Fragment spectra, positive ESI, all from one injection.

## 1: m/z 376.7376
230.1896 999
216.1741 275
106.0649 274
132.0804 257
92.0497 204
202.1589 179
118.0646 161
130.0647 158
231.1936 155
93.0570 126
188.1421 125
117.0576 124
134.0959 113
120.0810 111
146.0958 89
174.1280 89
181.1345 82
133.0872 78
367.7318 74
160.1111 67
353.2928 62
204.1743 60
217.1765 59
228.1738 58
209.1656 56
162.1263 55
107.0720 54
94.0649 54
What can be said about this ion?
Small ions: 118.0646 C8H8N+, 106.0649 C7H8N+, 94.0649 C6H8N+, 92.0497 C6H6N+. RT 545 s.

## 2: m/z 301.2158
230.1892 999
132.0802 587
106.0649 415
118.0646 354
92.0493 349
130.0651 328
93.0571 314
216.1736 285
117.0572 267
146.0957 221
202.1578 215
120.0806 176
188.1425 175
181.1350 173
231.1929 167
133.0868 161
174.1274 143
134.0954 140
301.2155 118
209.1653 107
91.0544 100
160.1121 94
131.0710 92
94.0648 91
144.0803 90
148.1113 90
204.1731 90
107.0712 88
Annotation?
Small ions: 94.0648 C6H8N+, 92.0493 C6H6N+, 91.0544 C7H7+. RT 546 s.

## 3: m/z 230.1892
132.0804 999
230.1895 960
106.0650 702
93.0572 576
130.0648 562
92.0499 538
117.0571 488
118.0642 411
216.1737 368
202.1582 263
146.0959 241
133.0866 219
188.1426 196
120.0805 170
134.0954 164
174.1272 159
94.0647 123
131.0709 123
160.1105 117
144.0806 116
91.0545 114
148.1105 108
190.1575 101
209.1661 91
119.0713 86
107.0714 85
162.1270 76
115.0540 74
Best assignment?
Likely formula C16H23N ([M+H]+, ion C16H24N+). RT 548 s.
Assigned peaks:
- 118.0642: C8H8N+
- 117.0571: C8H7N+•
- 115.0540: C9H7+
- 106.0650: C7H8N+
- 94.0647: C6H8N+
- 93.0572: C6H7N+•
- 92.0499: C6H6N+
- 91.0545: C7H7+

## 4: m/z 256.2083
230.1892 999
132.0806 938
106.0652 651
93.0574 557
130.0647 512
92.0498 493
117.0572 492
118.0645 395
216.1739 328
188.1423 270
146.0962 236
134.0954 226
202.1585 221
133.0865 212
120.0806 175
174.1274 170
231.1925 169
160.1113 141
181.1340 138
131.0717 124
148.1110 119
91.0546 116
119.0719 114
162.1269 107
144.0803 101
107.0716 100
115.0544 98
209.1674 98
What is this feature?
Likely formula C18H25N ([M+H]+, ion C18H26N+). RT 552 s.
Assigned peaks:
- 118.0645: C8H8N+
- 117.0572: C8H7N+•
- 115.0544: C9H7+
- 106.0652: C7H8N+
- 93.0574: C6H7N+•
- 92.0498: C6H6N+
- 91.0546: C7H7+

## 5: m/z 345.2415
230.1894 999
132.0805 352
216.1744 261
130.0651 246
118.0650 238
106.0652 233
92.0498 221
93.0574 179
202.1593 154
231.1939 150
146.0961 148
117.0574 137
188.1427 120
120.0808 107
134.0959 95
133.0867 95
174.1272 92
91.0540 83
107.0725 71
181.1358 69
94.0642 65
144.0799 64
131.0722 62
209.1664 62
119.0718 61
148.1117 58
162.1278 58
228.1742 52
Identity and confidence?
Small ions: 118.0650 C8H8N+, 106.0652 C7H8N+, 94.0642 C6H8N+, 92.0498 C6H6N+, 91.0540 C7H7+. RT 554 s.

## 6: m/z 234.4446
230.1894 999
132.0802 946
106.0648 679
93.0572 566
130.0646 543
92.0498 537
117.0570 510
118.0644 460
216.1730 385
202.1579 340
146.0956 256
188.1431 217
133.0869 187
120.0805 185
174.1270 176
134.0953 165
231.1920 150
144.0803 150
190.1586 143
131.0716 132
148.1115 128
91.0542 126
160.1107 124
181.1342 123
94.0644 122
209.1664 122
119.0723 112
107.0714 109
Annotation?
No confident match or formula. RT 558 s.

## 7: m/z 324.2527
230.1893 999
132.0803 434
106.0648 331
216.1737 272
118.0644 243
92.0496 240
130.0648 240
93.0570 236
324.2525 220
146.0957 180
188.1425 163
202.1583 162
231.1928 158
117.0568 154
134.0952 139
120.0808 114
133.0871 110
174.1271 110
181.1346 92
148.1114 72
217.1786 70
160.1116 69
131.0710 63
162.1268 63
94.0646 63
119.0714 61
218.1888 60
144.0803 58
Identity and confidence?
Likely formula C19H33NO3 ([M+H]+, ion C19H34NO3+). RT 560 s.
Assigned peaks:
- 324.2525: C19H34NO3+ precursor
- 118.0644: C8H8N+
- 117.0568: C8H7N+•
- 106.0648: C7H8N+
- 94.0646: C6H8N+
- 93.0570: C6H7N+•
- 92.0496: C6H6N+

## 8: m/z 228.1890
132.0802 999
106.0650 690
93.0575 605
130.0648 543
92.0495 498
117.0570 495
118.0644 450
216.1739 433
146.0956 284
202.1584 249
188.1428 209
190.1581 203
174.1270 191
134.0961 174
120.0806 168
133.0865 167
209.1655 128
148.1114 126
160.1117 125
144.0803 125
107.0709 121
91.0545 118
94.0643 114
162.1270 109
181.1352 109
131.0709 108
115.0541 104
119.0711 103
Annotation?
Unassigned. RT 561 s.

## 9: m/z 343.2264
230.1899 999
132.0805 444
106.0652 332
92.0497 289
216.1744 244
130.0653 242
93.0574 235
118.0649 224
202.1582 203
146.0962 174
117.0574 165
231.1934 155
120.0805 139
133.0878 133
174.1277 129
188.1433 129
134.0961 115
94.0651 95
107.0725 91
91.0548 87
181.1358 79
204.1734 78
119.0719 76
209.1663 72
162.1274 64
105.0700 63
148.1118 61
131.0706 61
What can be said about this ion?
Small ions: 118.0649 C8H8N+, 106.0652 C7H8N+, 105.0700 C8H9+, 94.0651 C6H8N+, 92.0497 C6H6N+, 91.0548 C7H7+. RT 561 s.

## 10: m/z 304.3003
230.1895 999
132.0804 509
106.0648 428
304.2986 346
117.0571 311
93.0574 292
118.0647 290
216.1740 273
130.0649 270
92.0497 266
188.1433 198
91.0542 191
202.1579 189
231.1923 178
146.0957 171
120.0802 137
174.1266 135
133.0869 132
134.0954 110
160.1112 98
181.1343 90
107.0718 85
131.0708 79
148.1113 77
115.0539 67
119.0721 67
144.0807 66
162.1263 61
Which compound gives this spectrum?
Small ions: 106.0648 C7H8N+, 92.0497 C6H6N+, 91.0542 C7H7+. RT 564 s.

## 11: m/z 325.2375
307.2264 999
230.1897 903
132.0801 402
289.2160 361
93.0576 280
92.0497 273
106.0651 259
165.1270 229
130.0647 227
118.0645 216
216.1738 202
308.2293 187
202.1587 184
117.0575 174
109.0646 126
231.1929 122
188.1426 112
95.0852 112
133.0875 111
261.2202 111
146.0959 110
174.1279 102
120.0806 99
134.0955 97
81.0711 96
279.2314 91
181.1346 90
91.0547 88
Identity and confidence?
Ion formula C19H33O4+; adduct and structure open. This scan alone may not settle the call. RT 582 s.

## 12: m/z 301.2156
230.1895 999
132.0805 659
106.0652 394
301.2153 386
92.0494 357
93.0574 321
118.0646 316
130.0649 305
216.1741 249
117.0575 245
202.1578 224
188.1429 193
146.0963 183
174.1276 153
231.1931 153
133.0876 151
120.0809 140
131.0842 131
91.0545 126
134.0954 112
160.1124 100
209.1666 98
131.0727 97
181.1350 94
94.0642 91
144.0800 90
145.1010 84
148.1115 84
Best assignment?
Small ions: 145.1010 C11H13+, 94.0642 C6H8N+, 92.0494 C6H6N+, 91.0545 C7H7+. RT 587 s.

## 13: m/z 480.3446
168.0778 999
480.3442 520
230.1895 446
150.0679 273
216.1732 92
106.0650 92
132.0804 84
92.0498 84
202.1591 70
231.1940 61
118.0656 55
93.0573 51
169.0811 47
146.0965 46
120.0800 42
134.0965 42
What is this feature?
Ion formula C24H51NO6P+; adduct and structure open. Likely class: Glycerophospholipids. This scan alone may not settle the call. RT 590 s.
Candidates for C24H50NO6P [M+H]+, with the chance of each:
- CCCCCCCCCCCCCCCC(=O)OCC(O)COP(=O)([O-])CC[N+](C)(C)C: 0.10
- CCCCCCCCCCCCCCCC(=O)OCC(O)COP([O-])OCC[N+](C)(C)C: 0.05
- none of these: 0.85
Assigned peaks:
- 480.3442: C24H51NO6P+ precursor
- 168.0778: C5H15NO3P+
- 118.0656: C8H8N+
- 106.0650: C7H8N+
- 92.0498: C6H6N+

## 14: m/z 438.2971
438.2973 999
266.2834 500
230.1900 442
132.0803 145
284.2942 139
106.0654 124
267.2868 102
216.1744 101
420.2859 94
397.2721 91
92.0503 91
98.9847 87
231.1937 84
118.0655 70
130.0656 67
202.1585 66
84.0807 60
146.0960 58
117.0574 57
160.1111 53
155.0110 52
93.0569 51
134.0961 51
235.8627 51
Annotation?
Best ion formula, uncertain: C21H45NO6P+. RT 630 s.
Assigned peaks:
- 438.2973: C21H45NO6P+ precursor
- 420.2859: C21H43NO5P+ (loss of H2O)
- 397.2721: C19H42O6P+ (loss of C2H3N)
- 284.2942: C18H38NO+
- 266.2834: C18H36N+
- 155.0110: C3H8O5P+
- 118.0655: C8H8N+
- 117.0574: C8H7N+•
- 106.0654: C7H8N+
- 98.9847: H4O4P+
- 93.0569: C6H7N+•
- 92.0503: C6H6N+
- 84.0807: C5H10N+

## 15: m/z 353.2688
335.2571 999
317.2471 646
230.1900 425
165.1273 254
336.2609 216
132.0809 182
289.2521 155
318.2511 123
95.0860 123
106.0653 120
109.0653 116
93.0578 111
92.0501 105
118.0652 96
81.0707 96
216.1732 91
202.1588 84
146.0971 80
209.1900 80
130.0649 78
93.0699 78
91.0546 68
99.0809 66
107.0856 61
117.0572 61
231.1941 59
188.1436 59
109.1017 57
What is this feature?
Best ion formula, uncertain: C21H37O4+. RT 700 s.
Assigned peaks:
- 335.2571: C21H35O3+ (loss of H2O)
- 317.2471: C21H33O2+ (loss of 2 H2O)
- 289.2521: C20H33O+ (loss of CH2O2 + H2O)
- 209.1900: C14H25O+
- 165.1273: C11H17O+
- 109.1017: C8H13+
- 109.0653: C7H9O+
- 107.0856: C8H11+
- 99.0809: C6H11O+
- 95.0860: C7H11+
- 93.0699: C7H9+
- 91.0546: C7H7+
- 81.0707: C6H9+

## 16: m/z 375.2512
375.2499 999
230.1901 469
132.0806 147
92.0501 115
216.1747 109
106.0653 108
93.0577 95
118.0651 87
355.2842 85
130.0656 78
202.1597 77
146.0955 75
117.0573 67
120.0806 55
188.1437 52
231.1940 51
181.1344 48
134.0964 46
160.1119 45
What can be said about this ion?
Small ions: 118.0651 C8H8N+, 106.0653 C7H8N+, 92.0501 C6H6N+. RT 700 s.

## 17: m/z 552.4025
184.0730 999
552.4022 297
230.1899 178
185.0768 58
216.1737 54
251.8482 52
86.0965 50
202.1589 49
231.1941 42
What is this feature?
Likely formula C28H58NO7P ([M+H]+, ion C28H59NO7P+). Likely class: Glycerophospholipids. RT 726 s.
Candidates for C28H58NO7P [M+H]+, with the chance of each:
- CCCCCCCCCCCCCCCCOC(C)(C)C(COP(=O)([O-])OCC[N+](C)(C)C)OC(C)=O: 0.13
- none of these: 0.87
Assigned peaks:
- 552.4022: C28H59NO7P+ precursor
- 184.0730: C5H15NO4P+
- 86.0965: C5H12N+

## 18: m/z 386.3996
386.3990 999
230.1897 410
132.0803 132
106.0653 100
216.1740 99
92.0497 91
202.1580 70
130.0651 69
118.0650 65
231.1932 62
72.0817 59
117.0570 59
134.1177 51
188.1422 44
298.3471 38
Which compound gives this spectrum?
Best ion formula, uncertain: C24H52NO2+. RT 738 s.

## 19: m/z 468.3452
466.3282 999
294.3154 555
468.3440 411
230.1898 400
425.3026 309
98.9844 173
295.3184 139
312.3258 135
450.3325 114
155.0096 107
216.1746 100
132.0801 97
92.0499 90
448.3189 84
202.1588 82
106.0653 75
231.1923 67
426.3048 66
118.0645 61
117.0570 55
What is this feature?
Ion formula C23H51NO6P+; adduct and structure open. Likely class: Glycerophospholipids. RT 746 s.
Assigned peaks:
- 468.3440: C23H51NO6P+ precursor
- 450.3325: C23H49NO5P+ (loss of H2O)
- 425.3026: C21H46O6P+ (loss of C2H5N)
- 312.3258: C20H42NO+
- 294.3154: C20H40N+
- 155.0096: C3H8O5P+
- 118.0645: C8H8N+
- 106.0653: C7H8N+
- 98.9844: H4O4P+
- 92.0499: C6H6N+

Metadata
Sample origin: Lamellodysidea (sponge)
Study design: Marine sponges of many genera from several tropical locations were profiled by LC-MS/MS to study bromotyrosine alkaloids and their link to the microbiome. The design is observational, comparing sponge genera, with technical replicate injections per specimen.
This injection: method: C18 reversed phase, positive ESI, Bruker ImpactII Qq-TOF; extract: dichloromethane-methanol (1:1); setting: Solomon Islands; material: frozen sponge tissue
Data set: Mass spec data for marine sponges of disparate phylogeny
